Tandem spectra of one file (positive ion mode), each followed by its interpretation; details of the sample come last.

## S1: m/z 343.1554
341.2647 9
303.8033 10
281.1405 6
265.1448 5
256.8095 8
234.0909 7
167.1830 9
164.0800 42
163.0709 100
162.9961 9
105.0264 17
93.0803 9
Composition C20H23O5+; not identified further. A better scan would help confirm this. Much of the strong signal is not assigned to this ion. RT = 488 s

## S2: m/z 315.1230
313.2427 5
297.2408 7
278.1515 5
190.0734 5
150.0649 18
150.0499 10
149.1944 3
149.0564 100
Composition C18H19O5+; not identified further. A better scan would help confirm this. Much of the strong signal is not assigned to this ion. RT = 497 s

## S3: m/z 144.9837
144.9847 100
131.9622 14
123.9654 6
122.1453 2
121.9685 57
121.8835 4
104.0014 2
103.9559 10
Ion formula probably C5H2N2NaS+. A better scan would help confirm this. RT = 500 s

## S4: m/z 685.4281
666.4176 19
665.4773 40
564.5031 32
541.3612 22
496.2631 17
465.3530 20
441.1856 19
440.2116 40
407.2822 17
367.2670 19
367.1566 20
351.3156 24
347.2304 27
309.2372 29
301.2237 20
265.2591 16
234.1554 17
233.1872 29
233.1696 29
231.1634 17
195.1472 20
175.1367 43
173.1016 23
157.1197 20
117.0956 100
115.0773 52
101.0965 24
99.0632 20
Ion formula probably C42H63NaO4P+. Another ion of the same compound would help confirm this. RT = 516 s

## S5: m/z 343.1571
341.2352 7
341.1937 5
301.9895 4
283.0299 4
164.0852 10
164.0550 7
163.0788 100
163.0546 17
Ion formula probably C20H23O5+. A better scan would help confirm this. Much of the strong signal is not assigned to this ion. RT = 528 s

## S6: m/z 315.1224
313.2387 19
313.1934 7
313.1639 6
297.2252 9
297.1143 7 C18H17O4+
296.2255 6
242.0737 5
190.9098 5
187.0605 7 C8H11O5+
149.0580 100 C9H9O2+
149.0070 5
Tentatively Diethylene glycol dibenzoate, O=C(OCCOCCOC(=O)c1ccccc1)c1ccccc1 (C18H18O5, [M+H]+). A better scan would help confirm this. (p = 0.67). RT = 530 s.
Candidates for C18H18O5 [M+H]+, with the chance of each: Diethylene glycol dibenzoate, O=C(OCCOCCOC(=O)c1ccccc1)c1ccccc1, p=67%; none of these, p=33%

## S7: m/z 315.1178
313.1058 6
197.0705 7
189.0467 4
158.0674 12
150.0586 14
149.8284 4
149.0600 100 C9H9O2+
149.0275 7
113.0846 11
105.0312 10
80.9684 11
Tentatively Diethylene glycol dibenzoate, O=C(OCCOCCOC(=O)c1ccccc1)c1ccccc1 (C18H18O5, [M+H]+). A better scan would help confirm this. (p = 0.66). RT = 530 s.
Candidates for C18H18O5 [M+H]+, with the chance of each: Diethylene glycol dibenzoate, O=C(OCCOCCOC(=O)c1ccccc1)c1ccccc1, p=66%; none of these, p=34%

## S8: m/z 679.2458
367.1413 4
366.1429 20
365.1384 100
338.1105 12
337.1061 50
Candidate ion formulas, none certain: C29H43O18+, score 0.27. RT = 532 s

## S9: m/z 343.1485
341.3094 5
341.2635 23
341.2166 10
341.1857 6
341.1233 6
341.0871 4
319.1556 4
316.8476 4
296.1528 3
285.7841 3
283.1601 5
266.1136 4
217.0649 4
191.0516 5
164.0718 6
163.0747 100 C10H11O2+
163.0201 4
105.0288 7
Tentatively Di(propylene glycol) dibenzoate, CC(COCC(C)OC(=O)c1ccccc1)OC(=O)c1ccccc1 (C20H22O5, [M+H]+). A better scan would help confirm this. (p = 0.53). RT = 543 s.
Candidates for C20H22O5 [M+H]+, with the chance of each: Di(propylene glycol) dibenzoate, CC(COCC(C)OC(=O)c1ccccc1)OC(=O)c1ccccc1, p=53%; 2-(2-benzoyloxypropoxy)propyl benzoate, CC(COC(=O)c1ccccc1)OCC(C)OC(=O)c1ccccc1, p=9%; 3-(3-benzoyloxypropoxy)propyl benzoate, O=C(OCCCOCCCOC(=O)c1ccccc1)c1ccccc1, p=8%; 2-(1-benzoyloxypropan-2-yloxy)propyl benzoate, CC(COC(=O)c1ccccc1)OC(C)COC(=O)c1ccccc1, p=7%; none of these, p=23%

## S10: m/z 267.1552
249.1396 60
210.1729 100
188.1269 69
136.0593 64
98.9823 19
Ion formula probably C15H23O4+. A better scan would help confirm this. RT = 554 s

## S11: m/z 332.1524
330.1659 5
330.1305 9
316.1115 10
315.1203 12 C18H19O5+
315.0914 4
290.7438 11
254.0146 10
251.0959 9
173.1224 12
150.0221 3
149.0578 100 C9H9O2+
133.9823 9
Likely formula C18H18O5 ([M+NH4]+, ion C18H22NO5+). A better scan would help confirm this. (p = 0.83). RT = 558 s.
Candidates for C18H18O5 [M+NH4]+, with the chance of each: Diethylene glycol dibenzoate, O=C(OCCOCCOC(=O)c1ccccc1)c1ccccc1, p=43%; none of these, p=57%

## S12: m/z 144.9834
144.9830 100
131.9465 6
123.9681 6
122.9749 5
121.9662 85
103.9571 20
Ion formula probably C5H2N2NaS+. A better scan would help confirm this. Much of the strong signal is not assigned to this ion. RT = 565 s

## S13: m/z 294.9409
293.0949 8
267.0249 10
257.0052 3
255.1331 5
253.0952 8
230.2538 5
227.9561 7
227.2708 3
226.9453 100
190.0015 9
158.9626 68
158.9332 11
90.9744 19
Reads as inorganic or metal-containing ion. (p = 0.80). RT = 596 s

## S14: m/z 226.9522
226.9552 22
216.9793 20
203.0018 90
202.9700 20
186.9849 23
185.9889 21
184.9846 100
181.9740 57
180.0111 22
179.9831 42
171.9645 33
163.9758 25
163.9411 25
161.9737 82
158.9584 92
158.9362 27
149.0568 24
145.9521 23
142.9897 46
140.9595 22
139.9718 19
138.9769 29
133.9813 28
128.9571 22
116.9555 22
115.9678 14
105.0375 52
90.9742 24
Reads as inorganic or metal-containing ion. A better scan would help confirm this. (p = 0.76). RT = 597 s

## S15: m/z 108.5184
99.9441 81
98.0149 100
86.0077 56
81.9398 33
Reads as inorganic or metal-containing ion. A better scan would help confirm this. (p = 0.76). RT = 599 s

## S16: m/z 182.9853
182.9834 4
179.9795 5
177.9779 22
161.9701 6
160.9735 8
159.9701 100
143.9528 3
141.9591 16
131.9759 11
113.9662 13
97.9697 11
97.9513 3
Reads as inorganic or metal-containing ion. (p = 0.80). RT = 599 s

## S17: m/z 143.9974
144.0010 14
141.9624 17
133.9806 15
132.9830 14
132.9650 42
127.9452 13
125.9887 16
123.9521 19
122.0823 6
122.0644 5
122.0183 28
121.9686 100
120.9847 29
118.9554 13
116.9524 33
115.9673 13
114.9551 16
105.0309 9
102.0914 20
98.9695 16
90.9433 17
Reads as inorganic or metal-containing ion. A better scan would help confirm this. (p = 0.57). RT = 600 s

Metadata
Mass spectrometer: maXis
Run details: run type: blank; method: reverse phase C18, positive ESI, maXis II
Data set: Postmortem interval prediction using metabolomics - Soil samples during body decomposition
